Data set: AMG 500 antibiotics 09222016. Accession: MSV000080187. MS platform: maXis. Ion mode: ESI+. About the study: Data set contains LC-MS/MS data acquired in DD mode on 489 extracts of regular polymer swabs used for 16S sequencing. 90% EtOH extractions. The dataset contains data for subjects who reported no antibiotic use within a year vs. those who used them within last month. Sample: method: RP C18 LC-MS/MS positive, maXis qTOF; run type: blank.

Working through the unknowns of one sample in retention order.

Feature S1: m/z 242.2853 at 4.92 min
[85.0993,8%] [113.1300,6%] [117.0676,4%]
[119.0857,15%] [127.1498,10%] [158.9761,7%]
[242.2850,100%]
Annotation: Ion formula probably C16H36N+.

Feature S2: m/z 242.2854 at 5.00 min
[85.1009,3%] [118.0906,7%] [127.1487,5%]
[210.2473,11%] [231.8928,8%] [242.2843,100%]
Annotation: Ion formula probably C16H36N+.

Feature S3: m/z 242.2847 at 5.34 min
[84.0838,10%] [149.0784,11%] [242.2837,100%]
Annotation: Ion formula probably C16H36N+. A better scan would help confirm this.

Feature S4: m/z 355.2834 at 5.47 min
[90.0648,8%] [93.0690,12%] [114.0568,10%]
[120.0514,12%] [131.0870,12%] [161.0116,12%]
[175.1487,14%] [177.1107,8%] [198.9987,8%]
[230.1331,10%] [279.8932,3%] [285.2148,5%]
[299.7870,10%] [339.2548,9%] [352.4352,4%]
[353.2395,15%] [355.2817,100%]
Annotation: The ion is C21H39O4+. A better scan would help confirm this.

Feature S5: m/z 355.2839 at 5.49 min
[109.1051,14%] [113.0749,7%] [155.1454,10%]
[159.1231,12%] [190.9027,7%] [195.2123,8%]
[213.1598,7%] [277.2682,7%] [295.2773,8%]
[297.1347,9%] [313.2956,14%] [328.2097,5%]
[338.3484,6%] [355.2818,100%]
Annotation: The ion is C21H39O4+. A better scan would help confirm this.

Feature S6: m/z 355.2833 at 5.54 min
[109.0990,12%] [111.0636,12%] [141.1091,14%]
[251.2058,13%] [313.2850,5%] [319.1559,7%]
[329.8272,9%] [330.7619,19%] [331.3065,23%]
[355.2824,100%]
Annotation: Ion formula probably C21H39O4+. A better scan would help confirm this.

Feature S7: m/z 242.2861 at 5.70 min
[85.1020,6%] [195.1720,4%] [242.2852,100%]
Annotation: Ion formula probably C16H36N+. A better scan would help confirm this. Estimated probability 0.76.
Peak formulas, by exact mass: 85.1020 C6H13+; 242.2852 C16H36N+ precursor

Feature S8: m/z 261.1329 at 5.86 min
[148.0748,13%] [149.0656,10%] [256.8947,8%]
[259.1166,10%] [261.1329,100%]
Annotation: Ion formula probably C11H18N4NaO2+.

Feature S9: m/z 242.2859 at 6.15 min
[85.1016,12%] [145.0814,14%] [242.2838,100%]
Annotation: The ion is C16H36N+. A better scan would help confirm this.

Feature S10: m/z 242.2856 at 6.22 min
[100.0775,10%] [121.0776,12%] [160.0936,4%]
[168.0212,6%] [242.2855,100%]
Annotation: Ion formula probably C16H36N+. A better scan would help confirm this.

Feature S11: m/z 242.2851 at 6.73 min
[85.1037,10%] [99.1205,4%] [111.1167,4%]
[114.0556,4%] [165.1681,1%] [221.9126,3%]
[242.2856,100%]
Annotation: Ion formula probably C16H36N+.

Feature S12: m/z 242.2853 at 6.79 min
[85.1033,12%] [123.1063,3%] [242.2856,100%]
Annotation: Ion formula probably C16H36N+. A better scan would help confirm this.

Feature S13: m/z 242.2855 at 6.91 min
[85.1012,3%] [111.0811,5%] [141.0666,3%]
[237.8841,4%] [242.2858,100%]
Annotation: Ion formula probably C16H36N+.

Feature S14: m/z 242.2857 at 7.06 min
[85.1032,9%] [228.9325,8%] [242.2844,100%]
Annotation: The ion is C16H36N+. A better scan would help confirm this.

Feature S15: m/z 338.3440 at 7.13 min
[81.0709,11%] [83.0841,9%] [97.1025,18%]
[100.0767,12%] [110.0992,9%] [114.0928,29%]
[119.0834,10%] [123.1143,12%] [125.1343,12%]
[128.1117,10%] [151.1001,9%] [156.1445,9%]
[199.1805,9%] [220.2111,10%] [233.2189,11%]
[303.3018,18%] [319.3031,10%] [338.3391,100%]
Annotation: Ion formula probably C22H44NO+. A better scan would help confirm this.
